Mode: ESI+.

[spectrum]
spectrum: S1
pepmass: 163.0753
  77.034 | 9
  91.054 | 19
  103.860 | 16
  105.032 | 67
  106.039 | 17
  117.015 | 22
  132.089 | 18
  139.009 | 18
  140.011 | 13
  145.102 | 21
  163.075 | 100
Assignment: Composition C10H11O2+; not identified further. Possibly formed in the source. Much of the strong signal is not assigned to this ion. Retention 4.7 min.

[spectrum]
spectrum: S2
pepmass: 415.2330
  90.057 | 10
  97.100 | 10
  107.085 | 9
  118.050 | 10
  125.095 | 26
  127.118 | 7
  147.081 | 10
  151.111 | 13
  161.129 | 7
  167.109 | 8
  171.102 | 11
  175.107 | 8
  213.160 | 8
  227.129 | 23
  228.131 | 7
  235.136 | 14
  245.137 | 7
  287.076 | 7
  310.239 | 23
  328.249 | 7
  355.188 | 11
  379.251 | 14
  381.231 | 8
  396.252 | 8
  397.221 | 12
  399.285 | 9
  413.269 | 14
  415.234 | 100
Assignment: Precursor loses H2O to 397.221. Small ions: 118.050 C4H8NO3+, 107.085 C8H11+, 97.100 C7H13+. No confident formula. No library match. Retention 4.4 min.

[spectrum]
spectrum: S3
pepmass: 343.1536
  95.086 | 6 C7H11+
  105.032 | 29
  106.035 | 9
  109.100 | 7
  110.075 | 8
  121.099 | 9
  132.103 | 7
  133.085 | 11
  139.108 | 6
  149.064 | 6
  149.102 | 6
  157.115 | 6
  163.075 | 100 C10H11O2+ (C10H12O3 lost)
  164.079 | 15
  181.050 | 6 C9H9O4+ (C11H14O lost)
  183.134 | 8
  195.098 | 6
  209.117 | 8 C12H17O3+ (C8H6O2 lost)
  209.149 | 10
  231.098 | 6
  251.200 | 10
  280.097 | 6
  308.221 | 9
  309.200 | 7
  309.225 | 14
  324.220 | 11
  326.234 | 25
  327.235 | 9
Assignment: [M+H]+ of C20H22O5; probably Di(propylene glycol) dibenzoate, CC(COCC(C)OC(=O)c1ccccc1)OC(=O)c1ccccc1 or a near isomer. Retention 4.3 min.
Possible structures for C20H22O5 [M+H]+ (probability): Di(propylene glycol) dibenzoate, CC(COCC(C)OC(=O)c1ccccc1)OC(=O)c1ccccc1: 0.43; 3-(3-benzoyloxypropoxy)propyl benzoate, O=C(OCCCOCCCOC(=O)c1ccccc1)c1ccccc1: 0.07; 2-(2-benzoyloxypropoxy)propyl benzoate, CC(COC(=O)c1ccccc1)OCC(C)OC(=O)c1ccccc1: 0.06; other: 0.44

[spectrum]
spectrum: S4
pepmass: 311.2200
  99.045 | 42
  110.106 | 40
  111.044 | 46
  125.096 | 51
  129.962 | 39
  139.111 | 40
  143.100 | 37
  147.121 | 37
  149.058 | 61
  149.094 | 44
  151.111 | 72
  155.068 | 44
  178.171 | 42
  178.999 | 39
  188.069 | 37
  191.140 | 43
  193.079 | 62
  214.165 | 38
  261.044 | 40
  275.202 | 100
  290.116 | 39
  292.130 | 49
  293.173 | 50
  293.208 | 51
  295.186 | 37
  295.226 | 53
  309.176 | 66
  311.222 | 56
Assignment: Tentative composition C18H31O4+. A better scan would help confirm this. Much of the strong signal is not assigned to this ion. Retention 4.3 min.

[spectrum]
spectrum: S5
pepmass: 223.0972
  82.101 | 7
  91.054 | 10 C7H7+ (C5H8O4 lost)
  97.100 | 14
  112.079 | 7
  121.084 | 8
  121.932 | 3
  136.055 | 10
  137.091 | 10
  145.102 | 7 C11H13+ (CH2O4 lost)
  147.089 | 9
  149.024 | 78 C8H5O3+ (C4H10O lost)
  150.024 | 19
  164.153 | 9
  167.036 | 12
  174.972 | 9
  177.054 | 100 C10H9O3+ (C2H6O lost)
  178.059 | 42
  181.061 | 8
  182.079 | 13
  182.981 | 9
Assignment: [M+H]+ of C12H14O4, probably Diethyl phthalate, CCOC(=O)c1ccccc1C(=O)OCC. A better scan would help confirm this. Retention 4.8 min.
Possible structures for C12H14O4 [M+H]+ (probability): Diethyl phthalate, CCOC(=O)c1ccccc1C(=O)OCC: 0.80; other: 0.20

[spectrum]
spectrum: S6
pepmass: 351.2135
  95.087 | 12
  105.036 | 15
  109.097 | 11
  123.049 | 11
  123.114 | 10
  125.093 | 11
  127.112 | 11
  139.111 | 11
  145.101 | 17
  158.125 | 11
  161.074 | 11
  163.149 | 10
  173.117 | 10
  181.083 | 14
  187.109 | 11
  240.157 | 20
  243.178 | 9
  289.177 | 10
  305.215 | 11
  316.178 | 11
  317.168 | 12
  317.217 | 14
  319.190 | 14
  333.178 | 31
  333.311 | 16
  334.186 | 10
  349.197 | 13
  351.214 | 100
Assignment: Tentative composition C18H32NaO5+. This ion alone may not settle the call. Retention 4.5 min.

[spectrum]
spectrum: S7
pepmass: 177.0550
  81.062 | 3
  90.899 | 3
  97.895 | 3
  113.058 | 3
  118.083 | 2
  119.047 | 2
  121.029 | 5 C7H5O2+ (C3H4O lost)
  122.033 | 3
  131.086 | 2
  136.157 | 3
  139.889 | 3
  141.086 | 3
  149.024 | 100 C8H5O3+ (C2H4 lost)
  150.026 | 20
  151.033 | 2
  157.080 | 3
  167.033 | 3
  177.054 | 19 C10H9O3+ (precursor)
Assignment: Composition C10H9O3+; not identified further. A better scan would help confirm this. Retention 4.7 min.
Possible structures for C10H10O4 [M+H-H2O]+ (probability): Monoethyl phthalate, CCOC(=O)c1ccccc1C(=O)O: 0.32; other: 0.68

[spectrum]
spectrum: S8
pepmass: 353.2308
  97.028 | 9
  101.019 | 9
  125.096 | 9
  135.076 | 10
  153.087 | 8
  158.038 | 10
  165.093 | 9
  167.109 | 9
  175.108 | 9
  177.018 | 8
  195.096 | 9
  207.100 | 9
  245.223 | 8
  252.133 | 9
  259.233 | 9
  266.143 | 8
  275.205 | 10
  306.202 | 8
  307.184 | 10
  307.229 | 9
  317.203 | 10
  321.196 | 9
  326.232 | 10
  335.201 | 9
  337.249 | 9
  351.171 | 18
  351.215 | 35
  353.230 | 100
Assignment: Tentative composition C20H33O5+. This spectrum alone may not be enough to confirm it. Retention 4.6 min.

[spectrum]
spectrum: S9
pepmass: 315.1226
  105.033 | 14 C7H5O+
  121.100 | 3
  127.075 | 3
  149.060 | 100 C9H9O2+ (C9H10O3 lost)
  150.063 | 11
  151.061 | 2
  151.111 | 2
  158.117 | 3
  189.112 | 4
  197.112 | 2
  217.109 | 3
  279.160 | 3
  295.226 | 3
Assignment: Likely formula C18H18O5 ([M+H]+, ion C18H19O5+). A better scan would help confirm this. Retention 4.4 min.
Possible structures for C18H18O5 [M+H]+ (probability): Diethylene glycol dibenzoate, O=C(OCCOCCOC(=O)c1ccccc1)c1ccccc1: 0.15; other: 0.85

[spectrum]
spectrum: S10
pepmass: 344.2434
  76.038 | 11
  83.049 | 11 C5H7O+
  95.085 | 14 C7H11+
  97.104 | 11
  105.035 | 22
  106.038 | 11
  115.071 | 8
  121.066 | 8
  133.100 | 10
  149.061 | 9
  149.095 | 8
  154.125 | 7
  159.162 | 8
  163.075 | 100 C10H11O2+ (C8H23NO3 lost)
  164.080 | 10
  185.112 | 9
  209.116 | 10
  233.074 | 10
  233.192 | 16
  243.140 | 9
  251.201 | 26 C16H27O2+ (C2H7NO3 lost)
  252.202 | 7
  291.193 | 12
  308.229 | 9
  309.209 | 18
  326.233 | 40 C18H32NO4+ (H2O lost)
  328.246 | 18
  342.226 | 9
Assignment: Composition C18H34NO5+; not identified further. A better scan would help confirm this. Retention 4.2 min.
Possible structures for C18H33NO5 [M+H]+ (probability): O=C(CCCO)CCCCCC=CCCC1NC(CO)C(O)C1O: 0.05; O=C(CCCCO)CCCCC=CCCC1NC(CO)C(O)C1O: 0.05; O=C(O)CNC(=O)CCCCCCCCC(=O)CCCCCCO (in silico): 0.04; other: 0.86

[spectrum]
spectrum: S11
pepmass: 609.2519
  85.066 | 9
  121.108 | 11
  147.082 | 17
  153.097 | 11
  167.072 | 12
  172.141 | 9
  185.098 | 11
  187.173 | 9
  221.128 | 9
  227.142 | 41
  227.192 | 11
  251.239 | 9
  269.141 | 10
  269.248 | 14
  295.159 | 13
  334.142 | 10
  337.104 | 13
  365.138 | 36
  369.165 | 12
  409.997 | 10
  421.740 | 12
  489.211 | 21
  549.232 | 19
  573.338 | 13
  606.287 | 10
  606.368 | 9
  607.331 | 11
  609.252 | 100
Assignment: Tentative composition C28H42NaO13+. A better scan would help confirm this. Retention 4.8 min.

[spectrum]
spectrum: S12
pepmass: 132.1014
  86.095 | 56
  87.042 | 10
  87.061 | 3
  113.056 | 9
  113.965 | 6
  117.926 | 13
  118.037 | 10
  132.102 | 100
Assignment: Composition C6H14NO2+; not identified further. A better scan would help confirm this. Retention 4.3 min.

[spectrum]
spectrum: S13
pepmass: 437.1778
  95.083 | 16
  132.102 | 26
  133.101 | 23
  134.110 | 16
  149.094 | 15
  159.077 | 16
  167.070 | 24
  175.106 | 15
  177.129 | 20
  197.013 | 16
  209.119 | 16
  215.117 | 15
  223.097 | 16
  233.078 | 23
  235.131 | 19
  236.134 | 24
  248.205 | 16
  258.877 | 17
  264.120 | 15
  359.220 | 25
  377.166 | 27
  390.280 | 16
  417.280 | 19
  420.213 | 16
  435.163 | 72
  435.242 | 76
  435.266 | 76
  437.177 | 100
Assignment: Tentative composition C20H30NaO9+. A better scan would help confirm this. Much of the strong signal is not assigned to this ion. Retention 4.3 min.

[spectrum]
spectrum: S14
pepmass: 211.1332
  83.082 | 5
  93.068 | 4
  95.083 | 4
  105.033 | 40 C7H5O+ (C5H14O2 lost)
  106.036 | 6
  106.913 | 4
  108.019 | 4
  110.029 | 5
  117.092 | 6
  121.103 | 6
  127.075 | 6 C7H11O2+ (C5H8O lost)
  129.070 | 4
  133.101 | 4 C10H13+ (C2H6O3 lost)
  149.059 | 100 C9H9O2+ (C3H10O lost)
  150.062 | 14
  151.091 | 5
  151.135 | 4
  157.110 | 5
  159.112 | 5
  171.101 | 6 C9H15O3+ (C3H4 lost)
  175.114 | 5
  186.991 | 4
  193.123 | 14 C12H17O2+ (H2O lost)
  195.133 | 7
  199.108 | 5
  205.074 | 4
  207.063 | 4
  211.136 | 11
Assignment: Likely formula C12H18O3 ([M+H]+, ion C12H19O3+). A better scan would help confirm this. Retention 4.5 min.

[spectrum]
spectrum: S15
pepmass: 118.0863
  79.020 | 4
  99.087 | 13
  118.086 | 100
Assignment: Tentative composition C5H12NO2+. A better scan would help confirm this. Retention 4.6 min.

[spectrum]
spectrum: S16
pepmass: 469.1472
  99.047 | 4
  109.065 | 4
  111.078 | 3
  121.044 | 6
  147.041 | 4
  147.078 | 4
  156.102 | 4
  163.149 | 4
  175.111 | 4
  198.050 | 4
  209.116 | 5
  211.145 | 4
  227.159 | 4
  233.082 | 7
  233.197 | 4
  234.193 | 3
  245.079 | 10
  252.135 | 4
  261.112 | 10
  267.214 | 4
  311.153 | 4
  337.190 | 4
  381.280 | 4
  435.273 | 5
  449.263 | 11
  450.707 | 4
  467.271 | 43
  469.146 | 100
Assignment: Tentative composition C23H26NaO9+. This ion alone may not settle the call. Retention 4.7 min.

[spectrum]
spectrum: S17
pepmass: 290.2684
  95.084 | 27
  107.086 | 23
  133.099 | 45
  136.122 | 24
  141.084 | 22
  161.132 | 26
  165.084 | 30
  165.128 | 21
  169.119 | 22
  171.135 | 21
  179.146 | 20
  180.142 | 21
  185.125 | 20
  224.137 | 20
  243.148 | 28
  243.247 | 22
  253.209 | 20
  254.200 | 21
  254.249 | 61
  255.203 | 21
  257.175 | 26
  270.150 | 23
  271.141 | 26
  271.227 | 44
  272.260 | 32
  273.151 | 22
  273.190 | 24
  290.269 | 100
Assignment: Tentative composition C16H36NO3+. A better scan would help confirm this. Much of the strong signal is not assigned to this ion. Retention 4.8 min.

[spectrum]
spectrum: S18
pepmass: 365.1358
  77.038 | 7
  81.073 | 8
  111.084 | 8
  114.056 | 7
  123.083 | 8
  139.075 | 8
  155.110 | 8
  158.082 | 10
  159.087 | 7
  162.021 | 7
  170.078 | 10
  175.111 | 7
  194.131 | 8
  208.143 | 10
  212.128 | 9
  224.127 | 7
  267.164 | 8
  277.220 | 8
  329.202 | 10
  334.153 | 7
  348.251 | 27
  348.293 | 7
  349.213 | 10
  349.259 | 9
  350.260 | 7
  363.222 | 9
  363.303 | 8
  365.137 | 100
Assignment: Composition C20H22NaO5+; not identified further. This ion alone may not settle the call. Retention 4.6 min.

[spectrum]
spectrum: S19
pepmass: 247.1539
  77.031 | 4
  83.081 | 4
  88.967 | 5
  89.022 | 82 C3H5O3+ (C9H18O2 lost)
  117.017 | 8
  128.072 | 5
  135.028 | 11 C4H7O5+ (C8H16 lost)
  139.112 | 4
  145.086 | 100 C7H13O3+ (C5H10O2 lost)
  146.090 | 14
  147.095 | 5
  151.116 | 4
  161.162 | 4
  163.095 | 10
  169.156 | 4
  173.084 | 4
  187.151 | 4
  191.093 | 8
  201.151 | 11
  211.237 | 4
  213.067 | 4
  213.149 | 4
  219.177 | 10
  225.112 | 4
  229.130 | 4
  229.149 | 6
  231.173 | 4
  247.153 | 8 C12H23O5+ (precursor)
Assignment: Tentative composition C12H23O5+. A better scan would help confirm this. Retention 4.8 min.
Possible structures for C12H22O5 [M+H]+ (probability): butyl 2-(2-butoxy-2-oxoethoxy)acetate, CCCCOC(=O)COCC(=O)OCCCC: 0.09; dibutyl (s)-malate, CCCCOC(=O)CC(O)C(=O)OCCCC: 0.07; other: 0.84

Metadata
Organism: Homo sapiens
Acquired on: maXis
Study design: Skin and surface swab metabolomics of surfers sampled, covering body sites and the surfboard. The design compares body site and surfboard across volunteers.
Preparation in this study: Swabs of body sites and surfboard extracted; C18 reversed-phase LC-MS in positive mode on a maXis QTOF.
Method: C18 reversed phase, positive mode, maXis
Material: skin swab: Nose
Study: Surferbiome Ireland
MassIVE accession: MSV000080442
